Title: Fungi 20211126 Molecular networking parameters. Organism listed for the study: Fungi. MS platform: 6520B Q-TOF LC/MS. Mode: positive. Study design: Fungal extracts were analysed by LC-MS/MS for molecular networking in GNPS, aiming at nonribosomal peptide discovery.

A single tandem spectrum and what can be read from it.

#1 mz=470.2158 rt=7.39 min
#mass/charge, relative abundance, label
79.0538, 18, C6H7+
81.0692, 51, C6H9+
95.0836, 26, 
120.0803, 100, C8H10N+
137.0566, 28, 
163.0380, 93, C9H7O3+
181.0486, 59, C9H9O4+
189.0221, 24, 
217.0504, 20, C12H9O4+
259.1300, 48, 
Result: Ion C26H32NO7+, likely [M+H]+ of C26H31NO7; structure open. Likely class: Carboxylic acids and derivatives. Confidence 0.88.
